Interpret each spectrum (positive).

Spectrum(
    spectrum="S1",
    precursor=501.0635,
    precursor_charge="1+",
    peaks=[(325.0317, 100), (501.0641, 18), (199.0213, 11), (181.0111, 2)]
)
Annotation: Likely Quercetin-3-O-glucuronide, O=C(O)C1OC(Oc2c(-c3ccc(O)c(O)c3)oc3cc(O)cc(O)c3c2=O)C(O)C(O)C1O or a close isomer (C21H18O13, [M+Na]+). Class: Flavonoids. Retention 4.6 min.
Annotated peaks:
- 501.0641 precursor
- 325.0317 C15H10NaO7+
- 199.0213 C6H8NaO6+
Ranked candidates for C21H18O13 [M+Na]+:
- Quercetin-3-O-glucuronide, O=C(O)C1OC(Oc2c(-c3ccc(O)c(O)c3)oc3cc(O)cc(O)c3c2=O)C(O)C(O)C1O 84%
- something else 16%

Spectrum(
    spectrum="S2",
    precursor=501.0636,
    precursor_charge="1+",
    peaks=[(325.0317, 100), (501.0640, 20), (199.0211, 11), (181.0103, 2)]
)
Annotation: Likely Quercetin-3-O-glucuronide, O=C(O)C1OC(Oc2c(-c3ccc(O)c(O)c3)oc3cc(O)cc(O)c3c2=O)C(O)C(O)C1O or a close isomer (C21H18O13, [M+Na]+). Class: Flavonoids. Retention 4.6 min.
Annotated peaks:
- 501.0640 precursor
- 325.0317 C15H10NaO7+
- 199.0211 C6H8NaO6+
Ranked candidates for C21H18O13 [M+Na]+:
- Quercetin-3-O-glucuronide, O=C(O)C1OC(Oc2c(-c3ccc(O)c(O)c3)oc3cc(O)cc(O)c3c2=O)C(O)C(O)C1O 84%
- something else 16%

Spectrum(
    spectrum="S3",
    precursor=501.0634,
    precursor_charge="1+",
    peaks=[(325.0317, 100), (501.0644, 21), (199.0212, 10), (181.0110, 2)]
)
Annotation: Likely Quercetin-3-O-glucuronide, O=C(O)C1OC(Oc2c(-c3ccc(O)c(O)c3)oc3cc(O)cc(O)c3c2=O)C(O)C(O)C1O or a close isomer (C21H18O13, [M+Na]+). Retention 4.7 min.
Annotated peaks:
- 501.0644 precursor
- 325.0317 C15H10NaO7+
- 199.0212 C6H8NaO6+
Ranked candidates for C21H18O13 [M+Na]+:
- Quercetin-3-O-glucuronide, O=C(O)C1OC(Oc2c(-c3ccc(O)c(O)c3)oc3cc(O)cc(O)c3c2=O)C(O)C(O)C1O 84%
- something else 16%

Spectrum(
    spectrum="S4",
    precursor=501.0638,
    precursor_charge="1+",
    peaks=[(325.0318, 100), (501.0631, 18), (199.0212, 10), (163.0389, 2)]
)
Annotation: Likely Quercetin-3-O-glucuronide, O=C(O)C1OC(Oc2c(-c3ccc(O)c(O)c3)oc3cc(O)cc(O)c3c2=O)C(O)C(O)C1O or a close isomer (C21H18O13, [M+Na]+). Retention 4.7 min.
Annotated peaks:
- 501.0631 precursor
- 325.0318 C15H10NaO7+
- 199.0212 C6H8NaO6+
Ranked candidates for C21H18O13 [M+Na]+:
- Quercetin-3-O-glucuronide, O=C(O)C1OC(Oc2c(-c3ccc(O)c(O)c3)oc3cc(O)cc(O)c3c2=O)C(O)C(O)C1O 84%
- something else 16%

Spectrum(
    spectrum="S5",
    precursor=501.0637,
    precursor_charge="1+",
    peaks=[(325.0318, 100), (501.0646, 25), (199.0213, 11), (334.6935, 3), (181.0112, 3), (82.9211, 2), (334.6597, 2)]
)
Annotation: Likely Quercetin-3-O-glucuronide, O=C(O)C1OC(Oc2c(-c3ccc(O)c(O)c3)oc3cc(O)cc(O)c3c2=O)C(O)C(O)C1O or a close isomer (C21H18O13, [M+Na]+). Class: Flavonoids. Retention 4.7 min.
Annotated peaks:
- 501.0646 precursor
- 325.0318 C15H10NaO7+
- 199.0213 C6H8NaO6+
Ranked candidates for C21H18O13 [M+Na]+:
- Quercetin-3-O-glucuronide, O=C(O)C1OC(Oc2c(-c3ccc(O)c(O)c3)oc3cc(O)cc(O)c3c2=O)C(O)C(O)C1O 84%
- something else 16%

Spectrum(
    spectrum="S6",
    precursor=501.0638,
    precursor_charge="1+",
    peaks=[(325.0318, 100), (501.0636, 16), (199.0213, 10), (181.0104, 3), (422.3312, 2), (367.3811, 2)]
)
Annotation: Likely Quercetin-3-O-glucuronide, O=C(O)C1OC(Oc2c(-c3ccc(O)c(O)c3)oc3cc(O)cc(O)c3c2=O)C(O)C(O)C1O or a close isomer (C21H18O13, [M+Na]+). Retention 4.7 min.
Annotated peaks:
- 501.0636 precursor
- 325.0318 C15H10NaO7+
- 199.0213 C6H8NaO6+
Ranked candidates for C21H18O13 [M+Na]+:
- Quercetin-3-O-glucuronide, O=C(O)C1OC(Oc2c(-c3ccc(O)c(O)c3)oc3cc(O)cc(O)c3c2=O)C(O)C(O)C1O 84%
- something else 16%

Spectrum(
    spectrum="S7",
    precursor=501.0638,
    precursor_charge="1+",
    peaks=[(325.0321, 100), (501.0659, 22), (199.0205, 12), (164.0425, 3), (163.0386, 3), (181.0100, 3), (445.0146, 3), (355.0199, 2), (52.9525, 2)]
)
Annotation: Likely Quercetin-3-O-glucuronide, O=C(O)C1OC(Oc2c(-c3ccc(O)c(O)c3)oc3cc(O)cc(O)c3c2=O)C(O)C(O)C1O or a close isomer (C21H18O13, [M+Na]+). Retention 4.7 min.
Annotated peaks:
- 501.0659 precursor
- 325.0321 C15H10NaO7+
- 199.0205 C6H8NaO6+
Ranked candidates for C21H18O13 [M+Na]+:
- Quercetin-3-O-glucuronide, O=C(O)C1OC(Oc2c(-c3ccc(O)c(O)c3)oc3cc(O)cc(O)c3c2=O)C(O)C(O)C1O 83%
- something else 17%

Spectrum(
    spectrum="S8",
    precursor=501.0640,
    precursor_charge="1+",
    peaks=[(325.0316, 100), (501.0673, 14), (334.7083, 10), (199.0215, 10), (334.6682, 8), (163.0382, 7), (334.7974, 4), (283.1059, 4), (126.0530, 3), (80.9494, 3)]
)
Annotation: Ion formula C21H18NaO13+; adduct and structure open. A better scan would help confirm this. Retention 4.8 min.
Annotated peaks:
- 501.0673 precursor
- 325.0316 C15H10NaO7+
- 199.0215 C6H8NaO6+
- 163.0382 C9H7O3+

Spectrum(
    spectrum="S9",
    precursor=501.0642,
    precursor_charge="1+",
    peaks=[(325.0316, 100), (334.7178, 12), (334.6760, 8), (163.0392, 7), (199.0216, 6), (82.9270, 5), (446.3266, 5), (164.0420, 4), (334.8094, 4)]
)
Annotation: [M+Na]+ of C21H18O13; a weak lead is Quercetin 7-glucuronide, O=C(O)C1OC(Oc2cc(O)c3c(=O)c(O)c(-c4ccc(O)c(O)c4)oc3c2)C(O)C(O)C1O or something close to it. Class: Flavonoids. Retention 4.8 min.
Annotated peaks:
- 325.0316 C15H10NaO7+
- 199.0216 C6H8NaO6+
- 163.0392 C9H7O3+
Ranked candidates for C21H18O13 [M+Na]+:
- Quercetin-3-O-glucuronide, O=C(O)C1OC(Oc2c(-c3ccc(O)c(O)c3)oc3cc(O)cc(O)c3c2=O)C(O)C(O)C1O 30%
- O=C(O)C1OC(Oc2cc(O)cc3oc(-c4ccc(O)c(O)c4)c(O)c(=O)c23)C(O)C(O)C1O 4%
- Quercetin 7-glucuronide, O=C(O)C1OC(Oc2cc(O)c3c(=O)c(O)c(-c4ccc(O)c(O)c4)oc3c2)C(O)C(O)C1O 3%
- something else 63%

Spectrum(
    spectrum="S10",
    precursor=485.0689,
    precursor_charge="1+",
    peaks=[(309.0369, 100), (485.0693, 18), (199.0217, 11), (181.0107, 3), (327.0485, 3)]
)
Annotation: [M+Na]+ of C21H18O12; a weak lead is Kaempferol 3-glucuronide, O=C(O)C1OC(Oc2c(-c3ccc(O)cc3)oc3cc(O)cc(O)c3c2=O)C(O)C(O)C1O or something close to it. Retention 4.9 min.
Annotated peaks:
- 485.0693 precursor
- 309.0369 C15H10NaO6+
- 199.0217 C6H8NaO6+

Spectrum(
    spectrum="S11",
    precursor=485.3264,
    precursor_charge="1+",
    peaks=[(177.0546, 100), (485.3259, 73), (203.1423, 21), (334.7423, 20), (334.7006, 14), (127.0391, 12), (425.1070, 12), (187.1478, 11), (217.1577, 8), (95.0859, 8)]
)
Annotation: Best ion formula, uncertain: C30H45O5+. Retention 5.2 min.
Annotated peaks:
- 485.3259 precursor
- 203.1423 C14H19O+
- 187.1478 C14H19+
- 177.0546 C10H9O3+
- 127.0391 C6H7O3+
- 95.0859 C7H11+
Ranked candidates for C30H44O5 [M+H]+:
- COc1cc(C=CC(=O)OCCC(C)CCC2C(C)=CCC3C(C)(C)CC(O)CC23C)ccc1O 14%
- something else 86%

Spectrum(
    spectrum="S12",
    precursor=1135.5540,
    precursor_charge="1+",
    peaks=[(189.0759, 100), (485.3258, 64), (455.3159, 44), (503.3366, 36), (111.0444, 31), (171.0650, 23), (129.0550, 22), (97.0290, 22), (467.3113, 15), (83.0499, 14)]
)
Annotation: [M+H]+ of C54H86O25; a weak lead is CC(=O)OC1C(O)C(OC2C(OC(=O)C34CCC(C)(C)CC3C3=CCC5C6(C)CC(O)C(OC7OC(CO)C(O)C(O)C7O)C(CO)(CO)C6CCC5(C)C3(C)CC4O)OCC(O)C2O)OC(C)C1OC1OCC(O)C(O)C1O or something close to it. Retention 5.2 min.
Annotated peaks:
- 503.3366 C30H47O6+
- 485.3258 C30H45O5+
- 455.3159 C29H43O4+
- 189.0759 C8H13O5+
- 171.0650 C8H11O4+
- 129.0550 C6H9O3+
- 111.0444 C6H7O2+
- 97.0290 C5H5O2+
- 83.0499 C5H7O+

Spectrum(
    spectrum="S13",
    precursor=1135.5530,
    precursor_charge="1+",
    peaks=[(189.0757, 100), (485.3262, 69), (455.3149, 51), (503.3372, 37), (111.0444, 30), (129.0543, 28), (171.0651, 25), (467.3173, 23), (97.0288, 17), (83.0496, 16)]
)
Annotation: [M+H]+ of C54H86O25; a weak lead is CC(=O)OC1C(O)C(OC2C(OC(=O)C34CCC(C)(C)CC3C3=CCC5C6(C)CC(O)C(OC7OC(CO)C(O)C(O)C7O)C(CO)(CO)C6CCC5(C)C3(C)CC4O)OCC(O)C2O)OC(C)C1OC1OCC(O)C(O)C1O or something close to it. Retention 5.3 min.
Annotated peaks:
- 503.3372 C30H47O6+
- 485.3262 C30H45O5+
- 467.3173 C30H43O4+
- 455.3149 C29H43O4+
- 189.0757 C8H13O5+
- 171.0651 C8H11O4+
- 129.0543 C6H9O3+
- 111.0444 C6H7O2+
- 97.0288 C5H5O2+
- 83.0496 C5H7O+

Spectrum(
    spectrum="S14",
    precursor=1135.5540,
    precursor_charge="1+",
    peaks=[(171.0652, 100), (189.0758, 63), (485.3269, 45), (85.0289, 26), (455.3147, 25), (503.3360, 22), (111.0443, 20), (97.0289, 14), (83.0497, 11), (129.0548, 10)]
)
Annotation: [M+H]+ of C54H86O25; a weak lead is CC(=O)OC1C(O)C(OC2C(OC(=O)C34CCC(C)(C)CC3C3=CCC5C6(C)CC(O)C(OC7OC(CO)C(O)C(O)C7O)C(CO)(CO)C6CCC5(C)C3(C)CC4O)OCC(O)C2O)OC(C)C1OC1OCC(O)C(O)C1O or something close to it. Retention 5.4 min.
Annotated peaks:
- 503.3360 C30H47O6+
- 485.3269 C30H45O5+
- 455.3147 C29H43O4+
- 189.0758 C8H13O5+
- 171.0652 C8H11O4+
- 129.0548 C6H9O3+
- 111.0443 C6H7O2+
- 97.0289 C5H5O2+
- 85.0289 C4H5O2+
- 83.0497 C5H7O+

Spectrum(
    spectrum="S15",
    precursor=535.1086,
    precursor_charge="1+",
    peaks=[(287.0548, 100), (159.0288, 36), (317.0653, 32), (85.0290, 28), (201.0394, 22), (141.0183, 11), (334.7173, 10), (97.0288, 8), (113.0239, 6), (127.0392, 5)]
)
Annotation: [M+H]+ of C24H22O14; a weak lead is COc1cc(-c2oc3cc(O)cc(O)c3c(=O)c2OC2OC(C(=O)O)C(O)C(O)C2OC(C)=O)ccc1O or something close to it. A better scan would help confirm this. Retention 5.5 min.
Annotated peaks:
- 317.0653 C16H13O7+
- 287.0548 C15H11O6+
- 201.0394 C8H9O6+
- 159.0288 C6H7O5+
- 141.0183 C6H5O4+
- 127.0392 C6H7O3+
- 113.0239 C5H5O3+
- 97.0288 C5H5O2+
- 85.0290 C4H5O2+
Ranked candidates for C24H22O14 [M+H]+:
- COc1cc(-c2oc3cc(O)cc(O)c3c(=O)c2OC2OC(C(=O)O)C(O)C(O)C2OC(C)=O)ccc1O 30%
- something else 70%

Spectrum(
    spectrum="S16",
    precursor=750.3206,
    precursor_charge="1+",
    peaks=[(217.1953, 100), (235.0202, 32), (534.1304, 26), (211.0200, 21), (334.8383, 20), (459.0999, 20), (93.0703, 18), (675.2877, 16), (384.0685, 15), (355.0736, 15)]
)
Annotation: Losses from the precursor: C2H5NO2 to 675.2877. By mass alone: 93.0703 C7H9+. Retention 5.9 min.

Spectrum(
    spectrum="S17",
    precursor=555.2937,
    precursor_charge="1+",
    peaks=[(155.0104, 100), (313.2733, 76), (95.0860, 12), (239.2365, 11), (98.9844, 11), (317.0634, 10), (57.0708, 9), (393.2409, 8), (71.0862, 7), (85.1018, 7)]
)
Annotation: Likely the lipid LPI 16:0 (C25H49O12P, [M+H-H2O]+). Retention 7.3 min.
Annotated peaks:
- 393.2409 C19H38O6P+
- 317.0634 C9H18O10P+
- 313.2733 C19H37O3+
- 239.2365 C16H31O+
- 155.0104 C3H8O5P+
- 98.9844 H4O4P+
- 95.0860 C7H11+
- 85.1018 C6H13+
- 71.0862 C5H11+
- 57.0708 C4H9+

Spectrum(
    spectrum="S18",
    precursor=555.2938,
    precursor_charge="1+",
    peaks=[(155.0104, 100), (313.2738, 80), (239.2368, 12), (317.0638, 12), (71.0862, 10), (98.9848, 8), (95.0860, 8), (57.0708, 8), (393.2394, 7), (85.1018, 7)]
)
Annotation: Likely the lipid LPI 16:0 (C25H49O12P, [M+H-H2O]+). Retention 7.3 min.
Annotated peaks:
- 393.2394 C19H38O6P+
- 317.0638 C9H18O10P+
- 313.2738 C19H37O3+
- 239.2368 C16H31O+
- 155.0104 C3H8O5P+
- 98.9848 H4O4P+
- 95.0860 C7H11+
- 85.1018 C6H13+
- 71.0862 C5H11+
- 57.0708 C4H9+

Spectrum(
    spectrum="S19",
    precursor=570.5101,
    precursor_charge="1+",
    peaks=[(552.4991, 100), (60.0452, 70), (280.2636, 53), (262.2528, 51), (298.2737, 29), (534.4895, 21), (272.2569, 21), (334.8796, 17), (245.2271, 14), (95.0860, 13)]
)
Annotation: Likely formula C34H67NO5 ([M+H]+, ion C34H68NO5+). Retention 7.3 min.
Annotated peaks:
- 552.4991 C34H66NO4+ (loss of H2O)
- 534.4895 C34H64NO3+ (loss of 2 H2O)
- 298.2737 C18H36NO2+
- 280.2636 C18H34NO+
- 262.2528 C18H32N+
- 245.2271 C18H29+
- 95.0860 C7H11+
- 60.0452 C2H6NO+

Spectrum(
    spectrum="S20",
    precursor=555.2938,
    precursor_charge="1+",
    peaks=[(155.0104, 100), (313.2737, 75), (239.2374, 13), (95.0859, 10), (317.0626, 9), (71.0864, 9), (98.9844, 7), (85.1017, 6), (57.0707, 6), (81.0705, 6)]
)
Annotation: Likely the lipid LPI 16:0 (C25H49O12P, [M+H-H2O]+). Retention 7.4 min.
Annotated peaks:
- 317.0626 C9H18O10P+
- 313.2737 C19H37O3+
- 239.2374 C16H31O+
- 155.0104 C3H8O5P+
- 98.9844 H4O4P+
- 95.0859 C7H11+
- 85.1017 C6H13+
- 81.0705 C6H9+
- 71.0864 C5H11+
- 57.0707 C4H9+

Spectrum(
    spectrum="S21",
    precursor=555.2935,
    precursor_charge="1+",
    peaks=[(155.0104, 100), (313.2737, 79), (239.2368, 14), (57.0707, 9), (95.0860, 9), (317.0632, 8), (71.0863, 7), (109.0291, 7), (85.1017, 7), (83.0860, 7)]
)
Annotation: Likely the lipid LPI 16:0 (C25H49O12P, [M+H-H2O]+). Retention 7.4 min.
Annotated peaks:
- 317.0632 C9H18O10P+
- 313.2737 C19H37O3+
- 239.2368 C16H31O+
- 155.0104 C3H8O5P+
- 109.0291 C6H5O2+
- 95.0860 C7H11+
- 85.1017 C6H13+
- 83.0860 C6H11+
- 71.0863 C5H11+
- 57.0707 C4H9+

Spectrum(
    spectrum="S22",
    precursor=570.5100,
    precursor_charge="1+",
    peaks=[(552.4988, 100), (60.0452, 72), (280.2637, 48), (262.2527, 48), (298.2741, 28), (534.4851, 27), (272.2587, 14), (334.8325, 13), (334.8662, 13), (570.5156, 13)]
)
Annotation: Likely formula C34H67NO5 ([M+H]+, ion C34H68NO5+). Retention 7.4 min.
Annotated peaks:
- 570.5156 precursor
- 552.4988 C34H66NO4+ (loss of H2O)
- 298.2741 C18H36NO2+
- 280.2637 C18H34NO+
- 272.2587 C16H34NO2+
- 262.2527 C18H32N+
- 60.0452 C2H6NO+

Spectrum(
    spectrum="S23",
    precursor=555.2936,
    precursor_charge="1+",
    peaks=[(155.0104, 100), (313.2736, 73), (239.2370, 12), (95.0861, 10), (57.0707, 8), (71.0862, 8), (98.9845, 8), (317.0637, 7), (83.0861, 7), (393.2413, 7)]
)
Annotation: Likely the lipid LPI 16:0 (C25H49O12P, [M+H-H2O]+). Retention 7.4 min.
Annotated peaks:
- 393.2413 C19H38O6P+
- 317.0637 C9H18O10P+
- 313.2736 C19H37O3+
- 239.2370 C16H31O+
- 155.0104 C3H8O5P+
- 98.9845 H4O4P+
- 95.0861 C7H11+
- 83.0861 C6H11+
- 71.0862 C5H11+
- 57.0707 C4H9+

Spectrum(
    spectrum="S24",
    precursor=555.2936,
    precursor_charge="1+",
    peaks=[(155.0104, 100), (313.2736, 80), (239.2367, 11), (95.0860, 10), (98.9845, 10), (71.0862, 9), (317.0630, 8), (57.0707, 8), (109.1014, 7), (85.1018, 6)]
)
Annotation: Likely the lipid LPI 16:0 (C25H49O12P, [M+H-H2O]+). Retention 7.4 min.
Annotated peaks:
- 317.0630 C9H18O10P+
- 313.2736 C19H37O3+
- 239.2367 C16H31O+
- 155.0104 C3H8O5P+
- 109.1014 C8H13+
- 98.9845 H4O4P+
- 95.0860 C7H11+
- 85.1018 C6H13+
- 71.0862 C5H11+
- 57.0707 C4H9+

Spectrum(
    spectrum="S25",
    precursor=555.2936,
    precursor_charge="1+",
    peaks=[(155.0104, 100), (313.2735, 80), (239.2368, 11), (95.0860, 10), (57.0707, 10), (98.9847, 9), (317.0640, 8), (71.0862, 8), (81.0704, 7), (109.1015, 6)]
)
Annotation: Likely the lipid LPI 16:0 (C25H49O12P, [M+H-H2O]+). Retention 7.4 min.
Annotated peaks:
- 317.0640 C9H18O10P+
- 313.2735 C19H37O3+
- 239.2368 C16H31O+
- 155.0104 C3H8O5P+
- 109.1015 C8H13+
- 98.9847 H4O4P+
- 95.0860 C7H11+
- 81.0704 C6H9+
- 71.0862 C5H11+
- 57.0707 C4H9+

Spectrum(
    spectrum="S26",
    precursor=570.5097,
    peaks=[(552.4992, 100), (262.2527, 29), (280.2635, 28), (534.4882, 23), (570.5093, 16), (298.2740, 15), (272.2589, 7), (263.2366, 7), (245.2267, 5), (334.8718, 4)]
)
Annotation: Likely formula C34H67NO5 ([M+H]+, ion C34H68NO5+). Retention 7.4 min.
Annotated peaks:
- 570.5093 precursor
- 552.4992 C34H66NO4+ (loss of H2O)
- 534.4882 C34H64NO3+ (loss of 2 H2O)
- 298.2740 C18H36NO2+
- 280.2635 C18H34NO+
- 272.2589 C16H34NO2+
- 263.2366 C18H31O+
- 262.2527 C18H32N+
- 245.2267 C18H29+

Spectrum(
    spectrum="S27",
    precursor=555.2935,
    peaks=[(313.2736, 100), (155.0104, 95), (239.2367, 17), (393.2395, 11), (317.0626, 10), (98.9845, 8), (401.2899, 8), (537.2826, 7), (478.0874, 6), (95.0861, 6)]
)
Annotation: Likely the lipid LPI 16:0 (C25H49O12P, [M+H-H2O]+). Retention 7.5 min.
Annotated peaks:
- 537.2826 C25H46O10P+ (loss of H2O)
- 401.2899 C22H41O6+
- 393.2395 C19H38O6P+
- 317.0626 C9H18O10P+
- 313.2736 C19H37O3+
- 239.2367 C16H31O+
- 155.0104 C3H8O5P+
- 98.9845 H4O4P+
- 95.0861 C7H11+

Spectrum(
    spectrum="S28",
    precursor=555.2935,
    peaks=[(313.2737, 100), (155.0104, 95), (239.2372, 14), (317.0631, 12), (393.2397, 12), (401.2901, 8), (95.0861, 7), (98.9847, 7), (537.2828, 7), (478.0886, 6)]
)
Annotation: Likely the lipid LPI 16:0 (C25H49O12P, [M+H-H2O]+). Retention 7.5 min.
Annotated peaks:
- 537.2828 C25H46O10P+ (loss of H2O)
- 401.2901 C22H41O6+
- 393.2397 C19H38O6P+
- 317.0631 C9H18O10P+
- 313.2737 C19H37O3+
- 239.2372 C16H31O+
- 155.0104 C3H8O5P+
- 98.9847 H4O4P+
- 95.0861 C7H11+

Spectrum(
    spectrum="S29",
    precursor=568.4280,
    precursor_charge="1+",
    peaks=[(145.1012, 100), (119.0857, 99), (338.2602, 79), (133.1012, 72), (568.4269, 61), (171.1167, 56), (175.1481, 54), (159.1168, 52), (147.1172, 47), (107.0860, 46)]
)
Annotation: By mass alone: 171.1167 C13H15+, 159.1168 C12H15+, 147.1172 C11H15+, 145.1012 C11H13+, 133.1012 C10H13+, 119.0857 C9H11+, 107.0860 C8H11+. Tentative formulas, best first: C36H59NO2P+ 0.14. Retention 7.5 min.

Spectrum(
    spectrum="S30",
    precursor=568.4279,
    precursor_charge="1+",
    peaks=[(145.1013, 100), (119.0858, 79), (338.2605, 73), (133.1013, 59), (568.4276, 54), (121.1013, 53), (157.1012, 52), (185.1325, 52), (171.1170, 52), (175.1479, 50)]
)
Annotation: By mass alone: 171.1170 C13H15+, 157.1012 C12H13+, 145.1013 C11H13+, 133.1013 C10H13+, 121.1013 C9H13+, 119.0858 C9H11+. Tentative formulas, best first: C36H59NO2P+ 0.14. Retention 7.5 min.

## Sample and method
Sample origin: Elettaria cardamomum
Instrument: Orbitrap Fusion
This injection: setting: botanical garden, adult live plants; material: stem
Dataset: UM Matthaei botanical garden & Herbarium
